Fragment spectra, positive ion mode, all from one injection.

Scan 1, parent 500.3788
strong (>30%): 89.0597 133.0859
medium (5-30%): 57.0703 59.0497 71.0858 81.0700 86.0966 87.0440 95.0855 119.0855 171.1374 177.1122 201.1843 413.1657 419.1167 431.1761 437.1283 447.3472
[M+NH4]+ of C24H50O9; a weak lead is CCCCCCCCOCCOCCOCCOCCOCCOCCOCCOCCO or something close to it. Likely class: Organooxygen compounds. tR 327 s.
Candidates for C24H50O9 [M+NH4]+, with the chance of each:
0.32 CCCCCCCCOCCOCCOCCOCCOCCOCCOCCOCCO
0.68 none of these
Peak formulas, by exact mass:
201.1843 C12H25O2+
171.1374 C10H19O2+
119.0855 C9H11+
95.0855 C7H11+
89.0597 C4H9O2+
87.0440 C4H7O2+
81.0700 C6H9+
71.0858 C5H11+
59.0497 C3H7O+
57.0703 C4H9+

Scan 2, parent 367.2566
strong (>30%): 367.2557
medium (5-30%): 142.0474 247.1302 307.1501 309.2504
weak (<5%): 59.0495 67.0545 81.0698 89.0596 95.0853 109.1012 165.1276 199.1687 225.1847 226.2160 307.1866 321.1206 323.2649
Tentative composition C18H36N2NaO4+. This scan alone may not settle the call. tR 296 s.
Peak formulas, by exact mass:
367.2557 C18H36N2NaO4+ precursor
309.2504 C16H34N2NaO2+ (C2H2O2 lost)
307.1866 C16H28NaO4+ (C2H8N2 lost)
226.2160 C14H28NO+
225.1847 C14H25O2+
199.1687 C12H23O2+
165.1276 C11H17O+
142.0474 C4H9NNaO3+
109.1012 C8H13+
95.0853 C7H11+
81.0698 C6H9+
67.0545 C5H7+
59.0495 C3H7O+

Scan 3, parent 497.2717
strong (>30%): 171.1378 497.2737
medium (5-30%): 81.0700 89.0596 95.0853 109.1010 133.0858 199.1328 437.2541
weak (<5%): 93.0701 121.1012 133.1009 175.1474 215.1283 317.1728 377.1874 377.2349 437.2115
C24H42NaO9+; most likely C24H42O9 as [M+Na]+. No structure assigned. This scan alone may not settle the call. tR 324 s.
Peak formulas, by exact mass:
497.2737 C24H42NaO9+ precursor
437.2541 C24H37O7+ (H5NaO2 lost)
317.1728 C17H26NaO4+
215.1283 C11H19O4+
199.1328 C11H19O3+
175.1474 C13H19+
171.1378 C10H19O2+
121.1012 C9H13+
109.1010 C8H13+
95.0853 C7H11+
93.0701 C7H9+
89.0596 C4H9O2+
81.0700 C6H9+

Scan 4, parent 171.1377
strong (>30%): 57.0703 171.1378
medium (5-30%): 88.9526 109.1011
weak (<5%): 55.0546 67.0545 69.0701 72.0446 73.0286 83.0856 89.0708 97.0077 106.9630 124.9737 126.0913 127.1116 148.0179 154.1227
[M+H-H2O]+ of C10H20O3; a weak lead is 2-hydroxyethyl octanoate, CCCCCCCC(=O)OCCO or something close to it. tR 298 s.
Candidates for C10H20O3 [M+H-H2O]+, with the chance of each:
0.19 2-hydroxyethyl octanoate, CCCCCCCC(=O)OCCO
0.81 none of these
Peak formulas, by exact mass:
171.1378 C10H19O2+ precursor
127.1116 C8H15O+ (C2H4O lost)
109.1011 C8H13+ (C2H6O2 lost)
83.0856 C6H11+ (C4H8O2 lost)
73.0286 C3H5O2+ (C7H14 lost)
67.0545 C5H7+
57.0703 C4H9+

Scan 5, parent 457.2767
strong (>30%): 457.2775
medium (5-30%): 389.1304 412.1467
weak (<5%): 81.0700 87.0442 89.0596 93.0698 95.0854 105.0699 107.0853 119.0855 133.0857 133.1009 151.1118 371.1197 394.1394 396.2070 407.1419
Low-mass fragments fit 151.1118 C10H15O+, 119.0855 C9H11+, 107.0853 C8H11+, 105.0699 C8H9+, 95.0854 C7H11+, 93.0698 C7H9+, 89.0596 C4H9O2+, 87.0442 C4H7O2+, 81.0700 C6H9+. tR 297 s.

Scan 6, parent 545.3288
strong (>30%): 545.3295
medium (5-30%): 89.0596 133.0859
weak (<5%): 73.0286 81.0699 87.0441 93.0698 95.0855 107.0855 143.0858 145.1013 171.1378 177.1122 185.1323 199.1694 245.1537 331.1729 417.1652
C26H50NaO10+; most likely C26H50O10 as [M+Na]+. No structure assigned. This ion alone may not settle the call. tR 301 s.
Peak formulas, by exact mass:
545.3295 C26H50NaO10+ precursor
331.1729 C14H28NaO7+
245.1537 C16H21O2+
199.1694 C12H23O2+
185.1323 C14H17+
171.1378 C10H19O2+
145.1013 C11H13+
143.0858 C11H11+
107.0855 C8H11+
95.0855 C7H11+
93.0698 C7H9+
89.0596 C4H9O2+
87.0441 C4H7O2+
81.0699 C6H9+
73.0286 C3H5O2+

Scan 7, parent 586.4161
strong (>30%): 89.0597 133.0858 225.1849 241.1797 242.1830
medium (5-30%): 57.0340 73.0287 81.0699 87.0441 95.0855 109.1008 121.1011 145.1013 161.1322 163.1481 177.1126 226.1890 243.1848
C28H60NO11+; most likely C28H56O11 as [M+NH4]+. No structure assigned. Likely class: Fatty Acyls. This scan alone may not settle the call. tR 301 s.
Peak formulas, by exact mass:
241.1797 C14H25O3+
225.1849 C14H25O2+
163.1481 C12H19+
161.1322 C12H17+
145.1013 C11H13+
121.1011 C9H13+
109.1008 C8H13+
95.0855 C7H11+
89.0597 C4H9O2+
87.0441 C4H7O2+
81.0699 C6H9+
73.0287 C3H5O2+
57.0340 C3H5O+

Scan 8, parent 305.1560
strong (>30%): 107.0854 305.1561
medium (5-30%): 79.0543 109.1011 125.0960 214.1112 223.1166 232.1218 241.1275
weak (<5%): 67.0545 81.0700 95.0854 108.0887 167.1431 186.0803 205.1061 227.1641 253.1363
[M+Na]+ of C12H26O7, probably Hexaethylene glycol, OCCOCCOCCOCCOCCOCCO. This ion alone may not settle the call. tR 286 s.
Peak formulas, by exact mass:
305.1561 C12H26NaO7+ precursor
241.1275 C9H21O7+ (C3H5Na lost)
223.1166 C9H19O6+ (C3H7NaO lost)
205.1061 C9H17O5+
167.1431 C11H19O+
125.0960 C8H13O+
109.1011 C8H13+
107.0854 C8H11+
95.0854 C7H11+
81.0700 C6H9+
79.0543 C6H7+
67.0545 C5H7+

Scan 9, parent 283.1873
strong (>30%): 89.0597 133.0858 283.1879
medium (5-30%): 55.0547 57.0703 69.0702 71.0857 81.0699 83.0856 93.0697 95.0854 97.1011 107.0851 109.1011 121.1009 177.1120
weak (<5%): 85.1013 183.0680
C14H28NaO4+; most likely C14H28O4 as [M+Na]+. No structure assigned. tR 292 s.
Peak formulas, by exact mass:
283.1879 C14H28NaO4+ precursor
121.1009 C9H13+
109.1011 C8H13+
107.0851 C8H11+
97.1011 C7H13+
95.0854 C7H11+
93.0697 C7H9+
85.1013 C6H13+
83.0856 C6H11+
81.0699 C6H9+
71.0857 C5H11+
69.0702 C5H9+
57.0703 C4H9+
55.0547 C4H7+

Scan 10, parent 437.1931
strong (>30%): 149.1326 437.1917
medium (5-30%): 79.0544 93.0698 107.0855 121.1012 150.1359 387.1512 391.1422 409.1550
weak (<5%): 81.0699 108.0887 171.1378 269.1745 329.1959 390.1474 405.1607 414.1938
Low-mass fragments fit 149.1326 C11H17+, 121.1012 C9H13+, 107.0855 C8H11+, 93.0698 C7H9+, 81.0699 C6H9+, 79.0544 C6H7+. tR 328 s.

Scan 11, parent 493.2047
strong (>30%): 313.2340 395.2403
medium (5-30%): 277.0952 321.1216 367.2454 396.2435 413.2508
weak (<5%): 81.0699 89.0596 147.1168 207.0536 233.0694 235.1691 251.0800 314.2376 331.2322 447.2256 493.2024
Tentative composition C20H38NaO10S+. tR 307 s.
Peak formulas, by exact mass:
493.2024 C20H38NaO10S+ precursor
413.2508 C20H38NaO7+ (SO3 lost)
395.2403 C20H36NaO6+ (H2O4S lost)
367.2454 C19H36NaO5+
313.2340 C16H34NaO4+

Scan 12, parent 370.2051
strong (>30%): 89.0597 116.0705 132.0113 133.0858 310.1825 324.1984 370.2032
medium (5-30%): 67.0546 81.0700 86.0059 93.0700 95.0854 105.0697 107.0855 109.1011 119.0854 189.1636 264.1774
C19H32NO4S+; most likely C19H31NO4S as [M+H]+. No structure assigned. Likely class: Carboxylic acids and derivatives. tR 304 s.
Peak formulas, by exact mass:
370.2032 C19H32NO4S+ precursor
324.1984 C18H30NO2S+ (CH2O2 lost)
310.1825 C17H28NO2S+ (C2H4O2 lost)
264.1774 C16H26NS+
189.1636 C14H21+
132.0113 C4H6NO2S+
119.0854 C9H11+
116.0705 C5H10NO2+
109.1011 C8H13+
107.0855 C8H11+
105.0697 C8H9+
95.0854 C7H11+
93.0700 C7H9+
86.0059 C3H4NS+
81.0700 C6H9+
67.0546 C5H7+

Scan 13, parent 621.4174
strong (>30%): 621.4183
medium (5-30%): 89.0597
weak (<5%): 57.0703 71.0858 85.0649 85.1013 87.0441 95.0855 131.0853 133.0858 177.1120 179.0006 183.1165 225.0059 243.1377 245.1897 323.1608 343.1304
[M+Na]+ of C30H62O11; a weak lead is CCCCCCCCCCOCCOCCOCCOCCOCCOCCOCCOCCOCCOCCO or something close to it. This scan alone may not settle the call. tR 309 s.
Candidates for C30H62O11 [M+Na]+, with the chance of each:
0.62 CCCCCCCCCCOCCOCCOCCOCCOCCOCCOCCOCCOCCOCCO
0.38 none of these
Peak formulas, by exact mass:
621.4183 C30H62NaO11+ precursor
245.1897 C17H25O+
243.1377 C16H19O2+
183.1165 C14H15+
131.0853 C10H11+
95.0855 C7H11+
89.0597 C4H9O2+
87.0441 C4H7O2+
85.1013 C6H13+
85.0649 C5H9O+
71.0858 C5H11+
57.0703 C4H9+

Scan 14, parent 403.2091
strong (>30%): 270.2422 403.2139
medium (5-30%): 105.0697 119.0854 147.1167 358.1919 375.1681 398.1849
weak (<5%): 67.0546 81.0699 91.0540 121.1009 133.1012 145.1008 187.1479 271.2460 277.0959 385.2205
Low-mass fragments fit 147.1167 C11H15+, 145.1008 C11H13+, 121.1009 C9H13+, 119.0854 C9H11+, 105.0697 C8H9+, 91.0540 C7H7+, 81.0699 C6H9+, 67.0546 C5H7+. tR 306 s.

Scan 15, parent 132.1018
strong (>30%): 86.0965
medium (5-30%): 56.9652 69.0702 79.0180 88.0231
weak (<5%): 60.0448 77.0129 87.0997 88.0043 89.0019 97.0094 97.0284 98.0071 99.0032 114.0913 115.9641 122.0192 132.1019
[M+H]+ of C6H13NO2; a weak lead is Leucine, CC(C)CC(N)C(=O)O or something close to it. Likely class: Carboxylic acids and derivatives. tR 286 s.
Candidates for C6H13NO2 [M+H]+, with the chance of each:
0.50 Leucine, CC(C)CC(N)C(=O)O
0.08 Isoleucine, CCC(C)C(N)C(=O)O
0.03 Norleucine, CCCCC(N)C(=O)O
0.39 none of these
Peak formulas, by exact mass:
132.1019 C6H14NO2+ precursor
86.0965 C5H12N+ (CH2O2 lost)
69.0702 C5H9+ (CH5NO2 lost)
60.0448 C2H6NO+ (C4H8O lost)

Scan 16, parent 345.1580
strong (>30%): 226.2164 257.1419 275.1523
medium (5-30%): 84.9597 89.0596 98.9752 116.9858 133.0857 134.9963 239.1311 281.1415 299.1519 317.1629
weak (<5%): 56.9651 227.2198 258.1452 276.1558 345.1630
Precursor loses CO to 317.1629, CH2O2 to 299.1519. Low-mass fragments fit 89.0596 C4H9O2+. tR 292 s.

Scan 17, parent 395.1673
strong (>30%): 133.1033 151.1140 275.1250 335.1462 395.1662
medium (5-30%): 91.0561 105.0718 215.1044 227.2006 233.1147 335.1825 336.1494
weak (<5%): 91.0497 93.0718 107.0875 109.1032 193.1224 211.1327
C18H28NaO8+; most likely C18H28O8 as [M+Na]+. No structure assigned. This scan alone may not settle the call. tR 298 s.
Peak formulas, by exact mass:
395.1662 C18H28NaO8+ precursor
335.1462 C16H24NaO6+ (C2H4O2 lost)
275.1250 C14H20NaO4+
233.1147 C12H18NaO3+
227.2006 C14H27O2+
215.1044 C12H16NaO2+
211.1327 C12H19O3+

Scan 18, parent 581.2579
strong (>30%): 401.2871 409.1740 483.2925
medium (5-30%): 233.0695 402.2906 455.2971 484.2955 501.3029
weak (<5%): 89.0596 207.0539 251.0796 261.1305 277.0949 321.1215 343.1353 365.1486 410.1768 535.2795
Tentative composition C24H46NaO12S+. tR 310 s.
Peak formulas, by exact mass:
501.3029 C24H46NaO9+ (SO3 lost)
483.2925 C24H44NaO8+ (H2O4S lost)
455.2971 C23H44NaO7+
401.2871 C20H42NaO6+

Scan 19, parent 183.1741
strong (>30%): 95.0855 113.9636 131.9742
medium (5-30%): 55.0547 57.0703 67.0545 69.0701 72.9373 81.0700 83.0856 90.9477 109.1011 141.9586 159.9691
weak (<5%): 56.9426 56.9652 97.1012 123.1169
C12H23O+; most likely C12H22O as [M+H]+. No structure assigned. Much of the strong signal is not assigned to this ion. tR 293 s.

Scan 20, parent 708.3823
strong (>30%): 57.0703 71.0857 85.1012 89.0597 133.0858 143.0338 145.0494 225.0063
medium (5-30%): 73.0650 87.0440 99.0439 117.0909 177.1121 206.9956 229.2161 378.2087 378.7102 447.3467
Low-mass fragments fit 117.0909 C6H13O2+, 89.0597 C4H9O2+, 87.0440 C4H7O2+, 85.1012 C6H13+, 73.0650 C4H9O+, 71.0857 C5H11+, 57.0703 C4H9+. tR 315 s.

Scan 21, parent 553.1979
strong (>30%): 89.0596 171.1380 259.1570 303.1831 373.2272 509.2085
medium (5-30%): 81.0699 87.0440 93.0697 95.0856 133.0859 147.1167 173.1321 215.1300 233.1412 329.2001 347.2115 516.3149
Precursor loses CO2 to 509.2085. Low-mass fragments fit 173.1321 C13H17+, 171.1380 C10H19O2+, 147.1167 C11H15+, 95.0856 C7H11+, 93.0697 C7H9+, 89.0596 C4H9O2+, 87.0440 C4H7O2+, 81.0699 C6H9+. tR 309 s.

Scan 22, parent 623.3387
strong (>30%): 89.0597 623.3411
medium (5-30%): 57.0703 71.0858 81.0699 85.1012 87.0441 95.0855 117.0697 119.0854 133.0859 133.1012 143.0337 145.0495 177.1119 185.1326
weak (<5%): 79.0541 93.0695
Tentative formulas, best first: C33H51O11+ 0.10. Low-mass fragments fit 119.0854 C9H11+, 117.0697 C9H9+, 95.0855 C7H11+, 93.0695 C7H9+, 89.0597 C4H9O2+, 87.0441 C4H7O2+, 85.1012 C6H13+, 81.0699 C6H9+, 79.0541 C6H7+, 71.0858 C5H11+, 57.0703 C4H9+. tR 313 s.

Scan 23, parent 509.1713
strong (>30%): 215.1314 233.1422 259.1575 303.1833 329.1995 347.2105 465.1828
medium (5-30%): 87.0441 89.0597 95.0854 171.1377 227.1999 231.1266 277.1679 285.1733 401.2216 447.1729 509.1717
Precursor loses CO2 to 465.1828. Low-mass fragments fit 95.0854 C7H11+, 89.0597 C4H9O2+, 87.0441 C4H7O2+. tR 307 s.

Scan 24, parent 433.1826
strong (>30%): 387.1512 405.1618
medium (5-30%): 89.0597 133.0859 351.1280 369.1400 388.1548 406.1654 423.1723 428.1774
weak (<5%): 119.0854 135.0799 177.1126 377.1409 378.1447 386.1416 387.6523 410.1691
Low-mass fragments fit 89.0597 C4H9O2+. tR 313 s.

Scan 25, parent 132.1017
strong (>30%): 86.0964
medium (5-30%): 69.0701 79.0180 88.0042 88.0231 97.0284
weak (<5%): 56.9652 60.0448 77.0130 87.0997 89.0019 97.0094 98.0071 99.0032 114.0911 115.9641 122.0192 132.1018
[M+H]+ of C6H13NO2; a weak lead is Leucine, CC(C)CC(N)C(=O)O or something close to it. Likely class: Carboxylic acids and derivatives. tR 326 s.
Candidates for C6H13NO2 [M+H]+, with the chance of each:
0.50 Leucine, CC(C)CC(N)C(=O)O
0.08 Isoleucine, CCC(C)C(N)C(=O)O
0.03 Norleucine, CCCCC(N)C(=O)O
0.39 none of these
Peak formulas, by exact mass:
132.1018 C6H14NO2+ precursor
86.0964 C5H12N+ (CH2O2 lost)
69.0701 C5H9+ (CH5NO2 lost)

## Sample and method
Species: Homo sapiens
MS platform: Q Exactive
Study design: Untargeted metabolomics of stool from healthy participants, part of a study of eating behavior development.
Sample metadata: clinical group: healthy; material: stool; extract: ethanol-water (9:1); method: C18 RP-UHPLC, Q Exactive, positive mode
Study: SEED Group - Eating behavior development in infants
